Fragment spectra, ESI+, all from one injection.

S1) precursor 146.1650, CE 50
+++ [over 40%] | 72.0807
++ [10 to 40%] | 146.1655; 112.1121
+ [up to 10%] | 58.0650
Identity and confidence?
Fragments: 72.0807 C4H10N+, 58.0650 C3H8N+. Likely spermidine, NCCCCNCCCN or a close isomer (C7H19N3, [M+H]+). Class: Organonitrogen compounds. Estimated probability 0.84. The spectrum may be mixed. Retention 16.7 min.
Possible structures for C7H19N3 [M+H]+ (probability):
- spermidine, NCCCCNCCCN: 45%
- none of these: 55%

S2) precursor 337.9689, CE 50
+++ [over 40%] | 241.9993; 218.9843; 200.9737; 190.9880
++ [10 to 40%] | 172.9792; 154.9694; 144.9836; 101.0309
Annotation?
Reads as inorganic or metal-containing ion. Estimated probability 0.80. Retention 16.7 min.

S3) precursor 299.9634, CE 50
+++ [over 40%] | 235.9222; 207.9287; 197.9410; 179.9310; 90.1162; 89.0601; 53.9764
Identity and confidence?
Reads as inorganic or metal-containing ion. Estimated probability 0.65. Retention 16.7 min.

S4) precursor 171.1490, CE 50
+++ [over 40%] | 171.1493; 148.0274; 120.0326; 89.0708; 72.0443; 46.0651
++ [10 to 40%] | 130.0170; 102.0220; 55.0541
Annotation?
Main product ions: 72.0443 C3H6NO+, 46.0651 C2H8N+. [M+H]+ of C9H18N2O, probably 3-Cyclohexyl-1,1-dimethylurea, CN(C)C(=O)NC1CCCCC1. Class: Organic carbonic acids and derivatives. Estimated probability 0.86. The spectrum may be mixed. Retention 16.7 min.
Possible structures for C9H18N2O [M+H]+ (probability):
- 3-Cyclohexyl-1,1-dimethylurea, CN(C)C(=O)NC1CCCCC1: 86%
- none of these: 14%

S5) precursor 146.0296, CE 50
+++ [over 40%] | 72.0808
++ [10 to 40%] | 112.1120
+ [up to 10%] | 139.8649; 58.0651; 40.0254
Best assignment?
Unknown. The spectrum may be mixed. Retention 16.7 min.

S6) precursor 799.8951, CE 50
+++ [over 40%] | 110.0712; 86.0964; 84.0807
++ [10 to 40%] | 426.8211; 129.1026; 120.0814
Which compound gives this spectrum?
No annotation. Retention 16.7 min.

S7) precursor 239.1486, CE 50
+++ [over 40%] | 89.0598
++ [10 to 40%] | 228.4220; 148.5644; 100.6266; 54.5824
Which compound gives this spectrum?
Ion formula C10H23O6+; adduct and structure open. This scan alone may not settle the call. Much of the strong signal is not assigned to this ion. Retention 16.7 min.

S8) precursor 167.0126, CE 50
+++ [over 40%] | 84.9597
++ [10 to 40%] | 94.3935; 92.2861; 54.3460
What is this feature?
Probably not a sample metabolite as such: calcium adduct ion, CaC5H7N2O2+. This scan alone may not settle the call. Estimated probability 0.74. Retention 16.7 min.

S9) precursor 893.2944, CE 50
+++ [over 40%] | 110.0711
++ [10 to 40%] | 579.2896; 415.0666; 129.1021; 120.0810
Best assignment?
Unassigned. The spectrum may be mixed. Retention 16.7 min.

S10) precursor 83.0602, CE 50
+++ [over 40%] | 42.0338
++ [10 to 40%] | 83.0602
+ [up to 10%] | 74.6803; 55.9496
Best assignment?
Ion formula C4H7N2+; adduct and structure open. This scan alone may not settle the call. Estimated probability 0.98. Retention 16.7 min.

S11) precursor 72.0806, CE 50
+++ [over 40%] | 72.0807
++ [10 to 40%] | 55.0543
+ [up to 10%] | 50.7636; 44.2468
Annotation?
Neutral losses: NH3 to 55.0543. Ion formula C4H10N+; adduct and structure open. This scan alone may not settle the call. Estimated probability 0.98. Retention 16.7 min.

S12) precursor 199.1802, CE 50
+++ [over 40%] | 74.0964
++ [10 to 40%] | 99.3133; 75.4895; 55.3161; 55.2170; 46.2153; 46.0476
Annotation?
Ion formula C11H23N2O+; adduct and structure open. This scan alone may not settle the call. Much of the strong signal is not assigned to this ion. Retention 16.7 min.

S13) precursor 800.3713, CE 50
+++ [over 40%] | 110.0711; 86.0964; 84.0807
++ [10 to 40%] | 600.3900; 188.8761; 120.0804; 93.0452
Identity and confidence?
No confident match or formula. Retention 16.7 min.

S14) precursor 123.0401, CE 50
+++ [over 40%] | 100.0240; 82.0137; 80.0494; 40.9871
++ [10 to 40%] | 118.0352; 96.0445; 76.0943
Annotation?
Probably not a sample metabolite as such: magnesium adduct ion, MgC4H7N2O+. Estimated probability 0.75. The spectrum may be mixed. Retention 16.7 min.

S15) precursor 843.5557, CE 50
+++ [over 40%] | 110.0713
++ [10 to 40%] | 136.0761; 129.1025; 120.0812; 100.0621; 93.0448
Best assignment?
No confident match or formula. The spectrum may be mixed. Retention 16.7 min.

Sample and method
Acquired on: Thermo Orbitrap Exploris 240
Run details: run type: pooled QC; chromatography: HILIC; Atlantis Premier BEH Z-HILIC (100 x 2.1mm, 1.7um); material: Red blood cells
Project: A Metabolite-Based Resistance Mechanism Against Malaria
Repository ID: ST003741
